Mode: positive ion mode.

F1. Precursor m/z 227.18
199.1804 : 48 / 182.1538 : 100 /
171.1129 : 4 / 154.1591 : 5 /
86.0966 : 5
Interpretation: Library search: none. No formula scored well. Eluted at 619 s.

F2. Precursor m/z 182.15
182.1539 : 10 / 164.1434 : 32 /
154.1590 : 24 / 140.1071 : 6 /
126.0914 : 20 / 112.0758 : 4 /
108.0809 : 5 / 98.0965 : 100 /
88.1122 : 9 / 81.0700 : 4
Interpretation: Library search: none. No formula scored well. Fragments with one fitting formula: 88.1122 C5H14N+. Eluted at 620 s.

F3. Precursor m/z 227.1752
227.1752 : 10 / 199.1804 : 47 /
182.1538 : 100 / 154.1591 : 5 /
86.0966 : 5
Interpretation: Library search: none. No formula scored well. Fragments with one fitting formula: 86.0966 C5H12N+. Eluted at 623 s.

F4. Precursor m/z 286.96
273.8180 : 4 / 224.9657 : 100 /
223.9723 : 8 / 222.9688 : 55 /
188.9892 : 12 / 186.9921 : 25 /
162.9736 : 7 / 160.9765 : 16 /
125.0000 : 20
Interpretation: Likely inorganic or metal-containing ion. Confidence 0.80. Eluted at 634 s.

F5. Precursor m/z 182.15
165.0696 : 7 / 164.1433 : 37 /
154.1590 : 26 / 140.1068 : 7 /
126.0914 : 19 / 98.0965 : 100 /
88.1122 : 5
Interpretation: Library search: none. No formula scored well. Eluted at 653 s.

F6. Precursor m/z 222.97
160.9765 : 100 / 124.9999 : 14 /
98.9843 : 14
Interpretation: Probably not a sample metabolite as such: calcium adduct ion, CaC8H6NO2Cl+. Confidence 0.63. Eluted at 656 s.

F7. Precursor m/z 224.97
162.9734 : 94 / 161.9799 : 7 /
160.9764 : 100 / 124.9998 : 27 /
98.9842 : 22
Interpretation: Likely inorganic or metal-containing ion. Confidence 0.80. Eluted at 668 s.

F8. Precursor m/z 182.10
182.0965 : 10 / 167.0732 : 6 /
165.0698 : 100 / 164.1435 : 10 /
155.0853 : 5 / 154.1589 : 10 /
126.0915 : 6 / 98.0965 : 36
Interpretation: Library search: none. No formula scored well. Fragments with one fitting formula: 98.0965 C6H12N+. Eluted at 675 s.

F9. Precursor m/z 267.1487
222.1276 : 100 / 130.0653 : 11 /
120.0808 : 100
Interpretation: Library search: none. No formula scored well. Fragments with one fitting formula: 130.0653 C9H8N+, 120.0808 C8H10N+. Eluted at 683 s.

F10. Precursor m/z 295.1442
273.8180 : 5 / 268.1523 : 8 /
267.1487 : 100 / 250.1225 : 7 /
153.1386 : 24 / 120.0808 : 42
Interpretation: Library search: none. No formula scored well. Fragments with one fitting formula: 153.1386 C9H17N2+, 120.0808 C8H10N+. Eluted at 687 s.

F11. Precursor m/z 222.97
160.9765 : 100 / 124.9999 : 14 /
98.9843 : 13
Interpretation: Probably not a sample metabolite as such: calcium adduct ion, CaC8H6NO2Cl+. Confidence 0.63. Eluted at 693 s.

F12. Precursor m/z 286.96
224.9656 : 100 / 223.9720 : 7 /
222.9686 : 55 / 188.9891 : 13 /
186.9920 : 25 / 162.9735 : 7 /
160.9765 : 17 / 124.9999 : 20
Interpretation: Likely inorganic or metal-containing ion. Confidence 0.80. Eluted at 704 s.

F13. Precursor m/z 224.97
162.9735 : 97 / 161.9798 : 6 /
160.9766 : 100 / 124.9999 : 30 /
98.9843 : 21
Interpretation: Likely inorganic or metal-containing ion. Confidence 0.80. Eluted at 706 s.

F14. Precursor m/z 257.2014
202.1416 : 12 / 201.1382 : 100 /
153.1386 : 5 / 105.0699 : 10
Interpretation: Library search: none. No formula scored well. Fragments with one fitting formula: 153.1386 C9H17N2+, 105.0699 C8H9+. Eluted at 715 s.

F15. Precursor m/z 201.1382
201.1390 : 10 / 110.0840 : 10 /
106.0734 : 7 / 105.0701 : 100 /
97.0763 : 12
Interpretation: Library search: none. No formula scored well. Fragments with one fitting formula: 105.0701 C8H9+, 97.0763 C5H9N2+. Eluted at 716 s.

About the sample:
Organism listed for the study: Bacteria
Acquired on: LTQ Orbitrap
Study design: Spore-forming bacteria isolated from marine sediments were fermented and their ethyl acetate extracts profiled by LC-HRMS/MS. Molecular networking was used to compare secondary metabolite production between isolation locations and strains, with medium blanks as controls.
Strain: isolate KP128
Medium: ISP-2 broth with sea salt
Method: LTQ Orbitrap positive mode
Material: fermentation extract (cells and resin, ethyl acetate)
Study: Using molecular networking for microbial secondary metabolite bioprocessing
Tags: Actinomycetes, Bacillus
MassIVE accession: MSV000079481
